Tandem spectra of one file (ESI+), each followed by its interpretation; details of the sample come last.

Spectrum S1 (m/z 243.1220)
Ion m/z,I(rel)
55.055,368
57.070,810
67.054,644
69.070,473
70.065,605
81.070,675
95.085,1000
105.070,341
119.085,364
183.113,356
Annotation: Neutral losses: C6H10O5 to 81.070. Low-mass fragments fit 119.085 C9H11+, 105.070 C8H9+, 95.085 C7H11+, 81.070 C6H9+, 70.065 C4H8N+, 69.070 C5H9+, 67.054 C5H7+, 57.070 C4H9+, 55.055 C4H7+. Possible markers: 70.065 (proline immonium). Retention time: 0.2 min.

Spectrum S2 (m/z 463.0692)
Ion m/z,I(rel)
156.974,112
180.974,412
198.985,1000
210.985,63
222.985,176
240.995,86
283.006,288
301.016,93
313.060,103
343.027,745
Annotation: Candidate ion formulas, none certain: C19H21ClN2NaO6S+ 0.09. Neutral losses: C6H12O6 to 283.006. Retention time: 0.4 min.

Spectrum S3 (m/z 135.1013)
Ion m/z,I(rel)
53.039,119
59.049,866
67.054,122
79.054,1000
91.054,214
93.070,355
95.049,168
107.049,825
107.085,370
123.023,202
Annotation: Best ion formula, uncertain: C6H15O3+. Retention time: 0.9 min.

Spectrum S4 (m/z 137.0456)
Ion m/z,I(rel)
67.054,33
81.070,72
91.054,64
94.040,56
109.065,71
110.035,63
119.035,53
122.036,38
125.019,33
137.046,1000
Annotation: The ion is C5H5N4O+. Retention time: 1.1 min.

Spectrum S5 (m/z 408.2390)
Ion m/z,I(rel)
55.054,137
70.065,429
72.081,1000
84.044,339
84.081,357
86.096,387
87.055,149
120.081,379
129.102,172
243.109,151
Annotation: Candidate ion formulas, none certain: C23H30N5O2+ 0.36. Low-mass fragments fit 129.102 C6H13N2O+, 120.081 C8H10N+, 87.055 C3H7N2O+, 86.096 C5H12N+, 84.081 C5H10N+, 84.044 C4H6NO+, 72.081 C4H10N+, 70.065 C4H8N+, 55.054 C4H7+. Possible markers: 120.081 (phenylalanine immonium), 86.096 (leucine or isoleucine immonium), 84.081 (lysine or pipecolate immonium). Retention time: 1.5 min.

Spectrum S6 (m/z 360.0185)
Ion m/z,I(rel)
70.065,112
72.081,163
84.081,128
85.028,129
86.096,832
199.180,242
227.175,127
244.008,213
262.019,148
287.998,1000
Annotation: Candidate ion formulas, none certain: C12H15BrN3O5+ 0.17. Low-mass fragments fit 86.096 C5H12N+, 85.028 C4H5O2+, 84.081 C5H10N+, 72.081 C4H10N+, 70.065 C4H8N+. Possible markers: 86.096 (leucine or isoleucine immonium). Retention time: 1.8 min.

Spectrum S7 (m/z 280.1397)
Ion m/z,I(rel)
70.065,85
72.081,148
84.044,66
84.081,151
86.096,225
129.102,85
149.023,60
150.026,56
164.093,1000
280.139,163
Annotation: Tentatively N6-Ethyl-deoxyadenosine, CCNc1ncnc2c1ncn2C1CC(O)C(CO)O1 (C12H17N5O3, [M+H]+). Likely class: Purine nucleosides. Retention time: 1.9 min.
Fragment ions: m/z 280.139 C12H18N5O3+ precursor; m/z 164.093 C7H10N5+; m/z 149.023 C8H5O3+; m/z 129.102 C6H13N2O+; m/z 86.096 C5H12N+; m/z 84.081 C5H10N+; m/z 84.044 C4H6NO+; m/z 72.081 C4H10N+; m/z 70.065 C4H8N+
Candidates for C12H17N5O3 [M+H]+, with the chance of each: N6-Ethyl-deoxyadenosine, CCNc1ncnc2c1ncn2C1CC(O)C(CO)O1 64%; CN(C)c1ncnc2c1ncn2C1CC(O)C(CO)O1 8%; none of these 28%

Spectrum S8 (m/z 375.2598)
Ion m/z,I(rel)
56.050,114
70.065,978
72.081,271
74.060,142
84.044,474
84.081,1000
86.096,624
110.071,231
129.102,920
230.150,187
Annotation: Candidate ion formulas, none certain: C17H35N4O5+ 0.71. If right, neutral C17H34N4O5, [M+H]+. Under C17H35N4O5+: assigned ions: 230.150 C10H20N3O3+, 129.102 C6H13N2O+, 110.071 C5H8N3+, 86.096 C5H12N+, 84.081 C5H10N+, 84.044 C4H6NO+, 74.060 C3H8NO+, 72.081 C4H10N+, 70.065 C4H8N+, 56.050 C3H6N+. Retention time: 2.0 min.

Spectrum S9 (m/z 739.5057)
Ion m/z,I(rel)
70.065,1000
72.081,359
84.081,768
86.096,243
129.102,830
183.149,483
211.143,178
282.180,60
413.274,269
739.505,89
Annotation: Low-mass fragments fit 129.102 C6H13N2O+, 86.096 C5H12N+, 84.081 C5H10N+, 72.081 C4H10N+, 70.065 C4H8N+. Possible markers: 86.096 (leucine or isoleucine immonium), 84.081 (lysine or pipecolate immonium), 70.065 (proline immonium). Retention time: 2.3 min.

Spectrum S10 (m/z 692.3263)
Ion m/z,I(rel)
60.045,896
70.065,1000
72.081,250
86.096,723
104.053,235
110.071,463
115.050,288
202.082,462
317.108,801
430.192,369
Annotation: Low-mass fragments fit 115.050 C4H7N2O2+, 110.071 C5H8N3+, 86.096 C5H12N+, 72.081 C4H10N+, 70.065 C4H8N+, 60.045 C2H6NO+. Possible markers: 110.071 (histidine immonium), 70.065 (proline immonium). Retention time: 2.3 min.

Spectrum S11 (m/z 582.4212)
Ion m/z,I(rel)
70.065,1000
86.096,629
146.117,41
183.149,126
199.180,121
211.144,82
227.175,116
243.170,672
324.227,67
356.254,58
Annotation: Best ion formula, uncertain: C30H56N5O6+. This ion alone may not settle the call. Retention time: 2.6 min.
Fragment ions: m/z 356.254 C18H34N3O4+; m/z 324.227 C17H30N3O3+; m/z 243.170 C12H23N2O3+; m/z 227.175 C12H23N2O2+; m/z 211.144 C11H19N2O2+; m/z 199.180 C11H23N2O+; m/z 183.149 C10H19N2O+; m/z 146.117 C7H16NO2+; m/z 86.096 C5H12N+; m/z 70.065 C4H8N+

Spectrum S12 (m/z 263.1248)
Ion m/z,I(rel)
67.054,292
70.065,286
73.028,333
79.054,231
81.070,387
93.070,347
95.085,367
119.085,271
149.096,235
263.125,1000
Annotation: Low-mass fragments fit 149.096 C10H13O+, 119.085 C9H11+, 95.085 C7H11+, 93.070 C7H9+, 81.070 C6H9+, 79.054 C6H7+, 73.028 C3H5O2+, 70.065 C4H8N+, 67.054 C5H7+. Possible markers: 70.065 (proline immonium). Retention time: 2.8 min.

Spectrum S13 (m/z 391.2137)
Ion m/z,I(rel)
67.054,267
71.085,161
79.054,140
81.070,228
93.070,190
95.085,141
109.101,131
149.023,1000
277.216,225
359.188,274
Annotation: Candidate ion formulas, none certain: C19H35O6S+ 0.28; C21H32N2O3P+ 0.19. Neutral losses: CH4O to 359.188. Low-mass fragments fit 109.101 C8H13+, 95.085 C7H11+, 93.070 C7H9+, 81.070 C6H9+, 79.054 C6H7+, 71.085 C5H11+, 67.054 C5H7+. Retention time: 2.8 min.

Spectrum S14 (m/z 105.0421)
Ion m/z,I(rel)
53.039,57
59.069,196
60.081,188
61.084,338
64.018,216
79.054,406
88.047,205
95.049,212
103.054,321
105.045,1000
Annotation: The ion is C4H6N2Na+. This ion alone may not settle the call. Retention time: 3.6 min.

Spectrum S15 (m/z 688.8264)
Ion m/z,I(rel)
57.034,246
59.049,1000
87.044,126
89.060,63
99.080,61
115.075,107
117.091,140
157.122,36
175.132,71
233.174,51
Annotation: Low-mass fragments fit 117.091 C6H13O2+, 115.075 C6H11O2+, 99.080 C6H11O+, 89.060 C4H9O2+, 87.044 C4H7O2+, 59.049 C3H7O+, 57.034 C3H5O+. Retention time: 3.8 min.

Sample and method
Source: Mus musculus
MS platform: Q Exactive
Study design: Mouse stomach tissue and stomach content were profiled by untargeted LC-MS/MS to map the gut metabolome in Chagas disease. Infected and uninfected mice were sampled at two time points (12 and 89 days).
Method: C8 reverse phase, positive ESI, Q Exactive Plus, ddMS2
Material: stomach tissue
Dataset: Mice GIMap Stomach Positive
MassIVE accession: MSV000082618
